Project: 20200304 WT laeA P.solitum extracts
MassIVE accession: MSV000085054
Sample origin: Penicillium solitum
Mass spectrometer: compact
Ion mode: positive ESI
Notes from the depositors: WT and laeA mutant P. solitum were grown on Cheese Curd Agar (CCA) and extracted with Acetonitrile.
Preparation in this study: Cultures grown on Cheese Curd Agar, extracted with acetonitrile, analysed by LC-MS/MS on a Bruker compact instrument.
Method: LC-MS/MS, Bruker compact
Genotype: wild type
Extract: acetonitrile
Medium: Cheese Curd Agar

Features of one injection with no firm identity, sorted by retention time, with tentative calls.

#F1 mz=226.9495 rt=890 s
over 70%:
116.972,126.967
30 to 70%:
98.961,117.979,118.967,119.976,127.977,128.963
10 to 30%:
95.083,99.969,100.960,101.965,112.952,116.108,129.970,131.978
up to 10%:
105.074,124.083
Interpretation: Reads as inorganic or metal-containing ion.

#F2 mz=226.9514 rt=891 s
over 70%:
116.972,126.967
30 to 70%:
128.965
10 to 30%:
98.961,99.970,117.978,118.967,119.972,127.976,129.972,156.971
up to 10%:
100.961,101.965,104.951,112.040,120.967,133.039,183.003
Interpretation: Reads as inorganic or metal-containing ion.

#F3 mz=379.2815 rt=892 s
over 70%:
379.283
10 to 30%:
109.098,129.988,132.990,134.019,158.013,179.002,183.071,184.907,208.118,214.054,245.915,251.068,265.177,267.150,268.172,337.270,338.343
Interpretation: The ion is C21H40NaO4+. This ion alone may not settle the call. Much of the strong signal is not assigned to this ion.

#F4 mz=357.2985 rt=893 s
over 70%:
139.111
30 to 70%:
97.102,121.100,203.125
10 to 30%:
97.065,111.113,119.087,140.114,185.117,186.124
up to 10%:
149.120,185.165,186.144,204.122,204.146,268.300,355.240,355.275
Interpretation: Best ion formula, uncertain: C21H41O4+. Class: Fatty Acyls.
Peaks:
- 97.065 = C6H9O+
- 97.102 = C7H13+
- 119.087 = C9H11+
- 121.100 = C9H13+
- 139.111 = C9H15O+
- 185.117 = C10H17O3+

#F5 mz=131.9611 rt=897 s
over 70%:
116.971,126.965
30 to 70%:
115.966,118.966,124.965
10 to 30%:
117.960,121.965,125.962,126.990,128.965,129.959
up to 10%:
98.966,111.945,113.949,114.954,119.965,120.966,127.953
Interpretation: Reads as inorganic or metal-containing ion.

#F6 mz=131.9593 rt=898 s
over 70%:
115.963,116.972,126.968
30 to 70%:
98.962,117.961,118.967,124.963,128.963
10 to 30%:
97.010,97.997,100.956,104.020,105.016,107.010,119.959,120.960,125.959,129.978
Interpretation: Reads as inorganic or metal-containing ion.

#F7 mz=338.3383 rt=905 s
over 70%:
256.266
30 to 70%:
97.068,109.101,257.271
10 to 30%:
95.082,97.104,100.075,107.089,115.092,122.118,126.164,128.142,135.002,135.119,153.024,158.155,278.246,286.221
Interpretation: Best ion formula, uncertain: C22H44NO+. A better scan would help confirm this. Much of the strong signal is not assigned to this ion.

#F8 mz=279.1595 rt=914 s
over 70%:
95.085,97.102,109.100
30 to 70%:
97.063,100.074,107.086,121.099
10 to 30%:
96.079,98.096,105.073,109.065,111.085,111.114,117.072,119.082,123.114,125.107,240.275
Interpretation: Best ion formula, uncertain: C16H23O4+.
Peaks:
- 95.085 = C7H11+
- 97.063 = C6H9O+
- 97.102 = C7H13+
- 107.086 = C8H11+
- 109.065 = C7H9O+
- 109.100 = C8H13+

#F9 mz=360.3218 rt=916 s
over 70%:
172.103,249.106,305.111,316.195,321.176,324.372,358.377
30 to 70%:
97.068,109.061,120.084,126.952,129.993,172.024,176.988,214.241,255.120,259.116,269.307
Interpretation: The ion is C22H43NNaO+. This ion alone may not settle the call. Much of the strong signal is not assigned to this ion.

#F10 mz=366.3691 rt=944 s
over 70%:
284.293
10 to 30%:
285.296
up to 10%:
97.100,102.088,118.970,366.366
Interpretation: Ion C24H48NO+, likely [M+H]+ of C24H47NO; structure open. A better scan would help confirm this.
Peaks:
- 97.100 = C7H13+
- 284.293 = C18H38NO+ loss of C6H10
Possible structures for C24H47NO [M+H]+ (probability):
- 23% N-cyclohexyloctadecanamide, CCCCCCCCCCCCCCCCCC(=O)NC1CCCCC1
- 77% other

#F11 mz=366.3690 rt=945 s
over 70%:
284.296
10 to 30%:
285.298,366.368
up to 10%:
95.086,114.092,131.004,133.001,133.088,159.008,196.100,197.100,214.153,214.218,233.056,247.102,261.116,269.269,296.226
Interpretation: Likely N-cyclohexyloctadecanamide, CCCCCCCCCCCCCCCCCC(=O)NC1CCCCC1 or a close isomer (C24H47NO, [M+H]+). A better scan would help confirm this.
Peaks:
- 95.086 = C7H11+
- 114.092 = C6H12NO+
- 214.218 = C13H28NO+
- 284.296 = C18H38NO+ loss of C6H10
Possible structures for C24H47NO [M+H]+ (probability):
- 73% N-cyclohexyloctadecanamide, CCCCCCCCCCCCCCCCCC(=O)NC1CCCCC1
- 27% other

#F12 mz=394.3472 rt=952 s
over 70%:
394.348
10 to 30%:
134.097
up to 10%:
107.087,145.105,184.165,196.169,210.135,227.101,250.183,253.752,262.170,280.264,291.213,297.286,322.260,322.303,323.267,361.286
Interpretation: [M+H]+ of C28H43N, probably DODPA, CC(C)(C)CC(C)(C)c1ccc(Nc2ccc(C(C)(C)CC(C)(C)C)cc2)cc1.

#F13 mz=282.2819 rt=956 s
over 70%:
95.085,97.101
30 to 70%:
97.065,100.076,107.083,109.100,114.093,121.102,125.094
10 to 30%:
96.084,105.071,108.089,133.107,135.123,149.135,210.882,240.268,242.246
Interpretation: Best ion formula, uncertain: C18H36NO+.
Peaks:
- 95.085 = C7H11+
- 97.065 = C6H9O+
- 97.101 = C7H13+
- 100.076 = C5H10NO+
- 105.071 = C8H9+
- 109.100 = C8H13+
- 114.093 = C6H12NO+
- 121.102 = C9H13+
- 240.268 = C16H34N+ loss of C2H2O
- 242.246 = C15H32NO+ loss of C3H4

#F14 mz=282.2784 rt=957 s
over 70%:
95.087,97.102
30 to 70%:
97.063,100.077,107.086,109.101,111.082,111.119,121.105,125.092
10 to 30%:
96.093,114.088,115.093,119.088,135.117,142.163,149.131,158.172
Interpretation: Ion C18H36NO+, likely [M+H]+ of C18H35NO; structure open.
Peaks:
- 95.087 = C7H11+
- 97.102 = C7H13+
- 100.077 = C5H10NO+
- 107.086 = C8H11+
- 109.101 = C8H13+
- 111.082 = C7H11O+
- 111.119 = C8H15+
- 135.117 = C10H15+
- 149.131 = C11H17+

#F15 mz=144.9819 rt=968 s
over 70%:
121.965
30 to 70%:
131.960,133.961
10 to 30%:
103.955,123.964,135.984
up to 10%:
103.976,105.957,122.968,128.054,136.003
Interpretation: Reads as inorganic or metal-containing ion.

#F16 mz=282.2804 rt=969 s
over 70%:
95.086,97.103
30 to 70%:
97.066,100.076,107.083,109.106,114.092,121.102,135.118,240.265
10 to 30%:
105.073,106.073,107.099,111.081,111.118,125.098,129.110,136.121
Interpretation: Ion C18H36NO+, likely [M+H]+ of C18H35NO; structure open.
Peaks:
- 95.086 = C7H11+
- 97.066 = C6H9O+
- 97.103 = C7H13+
- 100.076 = C5H10NO+
- 111.081 = C7H11O+
- 111.118 = C8H15+
- 114.092 = C6H12NO+
- 121.102 = C9H13+
- 125.098 = C8H13O+
- 135.118 = C10H15+

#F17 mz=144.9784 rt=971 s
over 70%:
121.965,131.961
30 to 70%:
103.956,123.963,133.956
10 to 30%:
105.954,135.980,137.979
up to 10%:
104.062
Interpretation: Reads as inorganic or metal-containing ion.

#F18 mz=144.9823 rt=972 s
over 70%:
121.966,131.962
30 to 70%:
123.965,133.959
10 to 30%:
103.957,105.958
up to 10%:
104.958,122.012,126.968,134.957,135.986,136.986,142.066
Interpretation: Reads as inorganic or metal-containing ion.

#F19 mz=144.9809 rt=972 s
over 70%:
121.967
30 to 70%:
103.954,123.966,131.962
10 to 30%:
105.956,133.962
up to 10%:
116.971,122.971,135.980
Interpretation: Reads as inorganic or metal-containing ion.

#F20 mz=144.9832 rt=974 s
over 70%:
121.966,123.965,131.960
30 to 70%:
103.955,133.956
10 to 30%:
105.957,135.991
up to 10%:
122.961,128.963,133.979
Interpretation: Reads as inorganic or metal-containing ion.

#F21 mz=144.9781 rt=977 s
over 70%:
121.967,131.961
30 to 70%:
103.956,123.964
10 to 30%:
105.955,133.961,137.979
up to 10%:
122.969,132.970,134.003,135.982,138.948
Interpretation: Reads as inorganic or metal-containing ion.

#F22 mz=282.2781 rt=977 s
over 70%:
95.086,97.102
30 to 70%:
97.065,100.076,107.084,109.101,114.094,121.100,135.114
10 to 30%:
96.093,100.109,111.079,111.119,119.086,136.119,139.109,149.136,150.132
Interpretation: The ion is C18H36NO+.
Peaks:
- 95.086 = C7H11+
- 97.065 = C6H9O+
- 97.102 = C7H13+
- 100.076 = C5H10NO+
- 107.084 = C8H11+
- 109.101 = C8H13+
- 111.079 = C7H11O+
- 119.086 = C9H11+
- 121.100 = C9H13+

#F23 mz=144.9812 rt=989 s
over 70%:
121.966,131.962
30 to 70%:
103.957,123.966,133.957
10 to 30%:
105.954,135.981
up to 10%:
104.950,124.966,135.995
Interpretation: Reads as inorganic or metal-containing ion.

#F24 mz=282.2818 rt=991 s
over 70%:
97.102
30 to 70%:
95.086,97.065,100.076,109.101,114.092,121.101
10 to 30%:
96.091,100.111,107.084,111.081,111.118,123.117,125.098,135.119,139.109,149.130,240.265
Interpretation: The ion is C18H36NO+.
Peaks:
- 95.086 = C7H11+
- 97.065 = C6H9O+
- 97.102 = C7H13+
- 100.076 = C5H10NO+
- 100.111 = C6H14N+
- 107.084 = C8H11+
- 109.101 = C8H13+
- 111.081 = C7H11O+
- 111.118 = C8H15+
- 114.092 = C6H12NO+
- 121.101 = C9H13+
- 123.117 = C9H15+
- 125.098 = C8H13O+

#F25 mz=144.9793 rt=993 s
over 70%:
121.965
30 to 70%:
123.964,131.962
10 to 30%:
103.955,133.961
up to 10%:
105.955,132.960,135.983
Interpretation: Reads as inorganic or metal-containing ion.
